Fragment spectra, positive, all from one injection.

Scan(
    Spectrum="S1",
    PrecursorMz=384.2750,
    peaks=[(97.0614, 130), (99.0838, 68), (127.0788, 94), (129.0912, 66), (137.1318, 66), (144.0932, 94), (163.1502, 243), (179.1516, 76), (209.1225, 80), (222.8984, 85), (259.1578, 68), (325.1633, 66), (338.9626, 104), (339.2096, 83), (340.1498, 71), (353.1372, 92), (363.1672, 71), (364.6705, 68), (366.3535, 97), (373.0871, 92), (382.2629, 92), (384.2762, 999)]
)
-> Best ion formula, uncertain: C21H38NO5+. A better scan would help confirm this. Retention time: 5.4 min.

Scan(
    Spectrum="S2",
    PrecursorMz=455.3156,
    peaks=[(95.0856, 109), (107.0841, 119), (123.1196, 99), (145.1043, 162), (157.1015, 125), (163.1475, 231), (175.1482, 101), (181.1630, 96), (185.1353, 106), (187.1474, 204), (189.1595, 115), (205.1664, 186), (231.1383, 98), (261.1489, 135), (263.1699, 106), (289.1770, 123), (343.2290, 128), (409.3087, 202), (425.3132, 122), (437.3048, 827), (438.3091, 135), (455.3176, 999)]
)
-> Best ion formula, uncertain: C29H43O4+. Estimated probability 0.82. Retention time: 5.5 min.
Assigned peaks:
- 95.0856 C7H11+
- 107.0841 C8H11+
- 157.1015 C12H13+
- 163.1475 C12H19+
- 175.1482 C13H19+
- 187.1474 C14H19+
- 231.1383 C15H19O2+
- 261.1489 C16H21O3+
- 289.1770 C18H25O3+
- 343.2290 C22H31O3+
- 409.3087 C28H41O2+
- 437.3048 C29H41O3+
- 455.3176 precursor

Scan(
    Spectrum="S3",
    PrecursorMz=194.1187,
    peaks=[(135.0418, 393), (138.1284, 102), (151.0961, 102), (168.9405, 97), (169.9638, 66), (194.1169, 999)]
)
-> Best ion formula, uncertain: C11H16NO2+. A better scan would help confirm this. Retention time: 5.5 min.

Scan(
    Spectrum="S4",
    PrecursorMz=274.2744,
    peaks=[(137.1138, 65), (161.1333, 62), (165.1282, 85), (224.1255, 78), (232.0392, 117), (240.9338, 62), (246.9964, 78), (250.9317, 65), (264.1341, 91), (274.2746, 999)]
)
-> Best ion formula, uncertain: C16H36NO2+. Retention time: 5.8 min.

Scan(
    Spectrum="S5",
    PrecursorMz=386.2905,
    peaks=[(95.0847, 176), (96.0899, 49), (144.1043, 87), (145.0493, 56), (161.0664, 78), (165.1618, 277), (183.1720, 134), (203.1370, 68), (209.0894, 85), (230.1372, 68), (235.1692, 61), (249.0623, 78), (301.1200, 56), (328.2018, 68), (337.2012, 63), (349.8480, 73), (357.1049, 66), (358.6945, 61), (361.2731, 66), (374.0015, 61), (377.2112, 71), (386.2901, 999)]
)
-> Best ion formula, uncertain: C21H40NO5+. Retention time: 5.8 min.

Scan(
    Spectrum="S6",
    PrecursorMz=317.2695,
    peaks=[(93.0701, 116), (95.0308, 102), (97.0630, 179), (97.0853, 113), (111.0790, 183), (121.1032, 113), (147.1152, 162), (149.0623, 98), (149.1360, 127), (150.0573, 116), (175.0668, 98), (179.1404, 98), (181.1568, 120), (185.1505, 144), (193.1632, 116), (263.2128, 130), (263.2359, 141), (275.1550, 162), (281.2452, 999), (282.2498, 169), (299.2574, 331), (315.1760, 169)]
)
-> Best ion formula, uncertain: C18H37O4+. Estimated probability 0.86. Retention time: 5.8 min.
Assigned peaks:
- 93.0701 C7H9+
- 97.0630 C6H9O+
- 111.0790 C7H11O+
- 147.1152 C11H15+
- 263.2359 C18H31O+
- 281.2452 C18H33O2+
- 299.2574 C18H35O3+
Possible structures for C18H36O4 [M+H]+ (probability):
- 0.10 9,10-Dihydroxystearic acid, CCCCCCCCC(O)C(O)CCCCCCCC(=O)O
- 0.04 10,11-dihydroxy stearic acid, CCCCCCCC(O)C(O)CCCCCCCCC(=O)O
- 0.04 4,14-dihydroxy-octadecanoic acid, CCCCC(O)CCCCCCCCCC(O)CCC(=O)O
- 0.82 something else

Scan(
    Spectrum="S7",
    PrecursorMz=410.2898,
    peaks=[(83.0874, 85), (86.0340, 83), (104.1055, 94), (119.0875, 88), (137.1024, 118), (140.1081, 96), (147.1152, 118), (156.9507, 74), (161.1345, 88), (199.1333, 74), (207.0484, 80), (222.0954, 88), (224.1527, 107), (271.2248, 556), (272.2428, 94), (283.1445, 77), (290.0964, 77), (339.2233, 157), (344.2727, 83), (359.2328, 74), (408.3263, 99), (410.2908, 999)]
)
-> Best ion formula, uncertain: C23H40NO5+. A better scan would help confirm this. Retention time: 6.0 min.

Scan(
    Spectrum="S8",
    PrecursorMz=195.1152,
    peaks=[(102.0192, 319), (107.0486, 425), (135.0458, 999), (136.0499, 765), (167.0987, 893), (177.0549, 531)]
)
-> Best ion formula, uncertain: C15H15+. Possibly formed in the source. Retention time: 6.1 min.

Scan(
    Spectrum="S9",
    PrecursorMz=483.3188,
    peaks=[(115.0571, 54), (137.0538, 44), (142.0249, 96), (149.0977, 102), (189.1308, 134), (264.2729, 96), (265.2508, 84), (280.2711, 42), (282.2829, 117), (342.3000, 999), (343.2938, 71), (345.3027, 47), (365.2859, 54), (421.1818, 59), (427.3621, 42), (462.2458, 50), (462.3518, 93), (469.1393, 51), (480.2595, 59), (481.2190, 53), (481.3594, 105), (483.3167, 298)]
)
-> Tentatively the lipid PE-Cer 20:0;O3 (C22H47N2O7P, [M+H]+). A better scan would help confirm this. Estimated probability 0.69. Retention time: 6.4 min.
Assigned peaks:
- 142.0249 C2H9NO4P+
- 149.0977 C10H13O+
- 265.2508 C18H33O+
- 342.3000 C20H40NO3+
- 343.2938 C19H39N2O3+
- 483.3167 precursor

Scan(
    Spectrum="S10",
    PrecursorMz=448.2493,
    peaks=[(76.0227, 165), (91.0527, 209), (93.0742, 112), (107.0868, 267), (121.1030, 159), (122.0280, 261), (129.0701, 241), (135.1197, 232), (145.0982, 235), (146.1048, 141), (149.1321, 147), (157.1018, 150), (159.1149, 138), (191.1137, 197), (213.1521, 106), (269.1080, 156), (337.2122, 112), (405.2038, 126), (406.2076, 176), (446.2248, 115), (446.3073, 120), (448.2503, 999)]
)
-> Best ion formula, uncertain: C25H38NO4S+. A better scan would help confirm this. Estimated probability 0.75. Retention time: 6.5 min.
Assigned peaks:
- 76.0227 C2H6NS+
- 91.0527 C7H7+
- 107.0868 C8H11+
- 122.0280 C3H8NO2S+
- 129.0701 C10H9+
- 149.1321 C11H17+
- 157.1018 C12H13+
- 159.1149 C12H15+
- 337.2122 C23H29O2+
- 406.2076 C22H32NO4S+
- 448.2503 precursor

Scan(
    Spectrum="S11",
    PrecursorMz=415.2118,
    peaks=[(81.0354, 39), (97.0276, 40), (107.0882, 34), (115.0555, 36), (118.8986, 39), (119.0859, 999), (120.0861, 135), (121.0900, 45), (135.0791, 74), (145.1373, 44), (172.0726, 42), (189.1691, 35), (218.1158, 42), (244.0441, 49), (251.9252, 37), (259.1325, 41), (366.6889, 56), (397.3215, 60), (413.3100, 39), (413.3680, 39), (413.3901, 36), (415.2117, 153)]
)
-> Ion C24H31O6+, likely [M+H]+ of C24H30O6; structure open. Estimated probability 0.82. Retention time: 6.8 min.
Assigned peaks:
- 119.0859 C9H11+
- 135.0791 C9H11O+
- 259.1325 C16H19O3+
- 415.2117 precursor

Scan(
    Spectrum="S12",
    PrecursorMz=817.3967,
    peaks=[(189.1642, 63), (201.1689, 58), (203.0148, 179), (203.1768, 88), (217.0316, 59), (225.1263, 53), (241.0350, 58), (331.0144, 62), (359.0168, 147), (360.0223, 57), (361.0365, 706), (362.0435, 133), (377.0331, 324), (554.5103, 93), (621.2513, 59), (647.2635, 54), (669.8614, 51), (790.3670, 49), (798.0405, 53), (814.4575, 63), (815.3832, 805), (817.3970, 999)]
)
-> The ion is C41H62NaO15+. Class: Prenol lipids. Estimated probability 0.94. Retention time: 6.8 min.
Assigned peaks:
- 189.1642 C14H21+
- 203.0148 C5H8NaO7+
- 217.0316 C6H10NaO7+
- 241.0350 C10H9O7+
- 817.3970 precursor

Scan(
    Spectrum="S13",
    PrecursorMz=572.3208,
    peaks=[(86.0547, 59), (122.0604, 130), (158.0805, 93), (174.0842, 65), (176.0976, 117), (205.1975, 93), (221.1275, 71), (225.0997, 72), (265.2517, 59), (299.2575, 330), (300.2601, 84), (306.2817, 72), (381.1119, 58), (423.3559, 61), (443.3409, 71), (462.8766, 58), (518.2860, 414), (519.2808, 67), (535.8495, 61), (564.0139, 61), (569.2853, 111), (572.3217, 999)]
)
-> Mass differences fit 3 H2O to 518.2860. No formula scored well. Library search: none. Retention time: 6.8 min.

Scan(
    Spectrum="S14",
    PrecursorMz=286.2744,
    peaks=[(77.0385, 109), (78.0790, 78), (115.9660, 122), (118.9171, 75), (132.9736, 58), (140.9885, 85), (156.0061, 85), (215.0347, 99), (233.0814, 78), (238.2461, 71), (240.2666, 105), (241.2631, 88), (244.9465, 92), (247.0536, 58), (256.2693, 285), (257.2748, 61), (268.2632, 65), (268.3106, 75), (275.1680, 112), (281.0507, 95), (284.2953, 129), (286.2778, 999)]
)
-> Mass differences fit H2O to 268.2632, CH2O2 to 240.2666. No formula scored well. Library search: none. Retention time: 6.8 min.

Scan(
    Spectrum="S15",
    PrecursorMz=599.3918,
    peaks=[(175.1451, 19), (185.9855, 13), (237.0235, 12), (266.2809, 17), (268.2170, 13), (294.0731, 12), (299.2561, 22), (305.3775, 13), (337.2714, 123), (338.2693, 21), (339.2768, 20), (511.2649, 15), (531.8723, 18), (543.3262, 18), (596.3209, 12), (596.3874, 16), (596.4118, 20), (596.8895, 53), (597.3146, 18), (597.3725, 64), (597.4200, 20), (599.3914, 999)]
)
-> Best ion formula, uncertain: C34H56NaO7+. This ion alone may not settle the call. Retention time: 6.9 min.

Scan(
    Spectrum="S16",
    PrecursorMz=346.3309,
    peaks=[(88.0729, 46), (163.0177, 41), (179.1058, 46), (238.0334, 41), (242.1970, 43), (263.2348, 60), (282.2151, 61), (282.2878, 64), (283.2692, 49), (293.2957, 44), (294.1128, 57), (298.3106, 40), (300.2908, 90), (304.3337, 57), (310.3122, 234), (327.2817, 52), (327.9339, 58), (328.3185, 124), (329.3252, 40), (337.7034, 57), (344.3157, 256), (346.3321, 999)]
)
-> Best ion formula, uncertain: C20H44NO3+. Retention time: 7.5 min.

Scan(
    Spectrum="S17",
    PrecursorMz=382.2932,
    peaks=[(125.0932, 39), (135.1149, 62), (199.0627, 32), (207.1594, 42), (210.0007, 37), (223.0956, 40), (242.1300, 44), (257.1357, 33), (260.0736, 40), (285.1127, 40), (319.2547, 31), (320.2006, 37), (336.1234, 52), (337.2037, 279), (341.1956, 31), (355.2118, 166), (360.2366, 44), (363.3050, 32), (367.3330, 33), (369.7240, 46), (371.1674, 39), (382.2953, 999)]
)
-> Best ion formula, uncertain: C20H41NNaO4+. This ion alone may not settle the call. Retention time: 7.7 min.

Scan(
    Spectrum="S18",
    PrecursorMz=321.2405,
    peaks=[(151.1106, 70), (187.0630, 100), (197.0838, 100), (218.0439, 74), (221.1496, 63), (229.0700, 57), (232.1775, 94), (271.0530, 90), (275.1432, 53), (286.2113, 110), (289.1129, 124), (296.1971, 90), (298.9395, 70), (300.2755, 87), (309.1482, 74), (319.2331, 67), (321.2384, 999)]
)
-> Best ion formula, uncertain: C20H33O3+. A better scan would help confirm this. Retention time: 7.8 min.

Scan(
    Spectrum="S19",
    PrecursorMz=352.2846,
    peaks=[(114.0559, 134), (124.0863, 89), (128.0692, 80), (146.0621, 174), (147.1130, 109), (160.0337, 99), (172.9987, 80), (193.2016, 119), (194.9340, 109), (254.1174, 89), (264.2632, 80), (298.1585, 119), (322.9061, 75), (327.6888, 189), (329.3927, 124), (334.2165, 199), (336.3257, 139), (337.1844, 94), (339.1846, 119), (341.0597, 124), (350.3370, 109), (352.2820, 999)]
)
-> The ion is C19H39NNaO3+. This ion alone may not settle the call. Retention time: 8.0 min.

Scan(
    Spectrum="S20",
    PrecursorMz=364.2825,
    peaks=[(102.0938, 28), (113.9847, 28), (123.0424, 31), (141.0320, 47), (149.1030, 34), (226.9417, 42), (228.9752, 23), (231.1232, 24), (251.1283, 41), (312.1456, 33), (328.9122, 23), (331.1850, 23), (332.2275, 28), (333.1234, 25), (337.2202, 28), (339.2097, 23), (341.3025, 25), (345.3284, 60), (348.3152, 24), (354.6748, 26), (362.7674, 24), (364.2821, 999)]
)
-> The ion is C20H39NNaO3+. This ion alone may not settle the call. Retention time: 8.2 min.

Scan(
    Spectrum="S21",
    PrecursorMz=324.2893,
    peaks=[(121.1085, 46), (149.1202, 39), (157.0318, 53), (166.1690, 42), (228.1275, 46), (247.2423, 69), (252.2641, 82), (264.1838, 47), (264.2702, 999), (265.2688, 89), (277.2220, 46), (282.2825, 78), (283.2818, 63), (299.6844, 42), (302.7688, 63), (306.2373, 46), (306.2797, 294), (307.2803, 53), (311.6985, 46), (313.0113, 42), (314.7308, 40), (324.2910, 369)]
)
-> The ion is C20H38NO2+. A better scan would help confirm this. Estimated probability 0.95. Retention time: 8.2 min.
Assigned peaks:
- 247.2423 C18H31+
- 264.2702 C18H34N+
- 306.2797 C20H36NO+
- 324.2910 precursor

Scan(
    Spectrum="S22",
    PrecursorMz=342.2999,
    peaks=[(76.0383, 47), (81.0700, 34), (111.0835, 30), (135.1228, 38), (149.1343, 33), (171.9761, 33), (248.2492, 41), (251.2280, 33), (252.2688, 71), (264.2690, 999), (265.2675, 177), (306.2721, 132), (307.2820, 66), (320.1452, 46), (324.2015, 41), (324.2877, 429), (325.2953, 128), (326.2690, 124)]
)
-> Probably Cer 20:1;O2, C20H39NO3, as [M+H]+. Estimated probability 0.79. Retention time: 8.2 min.
Assigned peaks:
- 76.0383 C2H6NO2+
- 252.2688 C17H34N+
- 264.2690 C18H34N+
- 324.2877 C20H38NO2+
- 326.2690 C19H36NO3+

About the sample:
Source: Mus musculus
Acquired on: maXis
Preparation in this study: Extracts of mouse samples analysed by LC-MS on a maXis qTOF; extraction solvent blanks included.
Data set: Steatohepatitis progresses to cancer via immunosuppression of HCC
Keywords: HCC, NAFLD, NASH
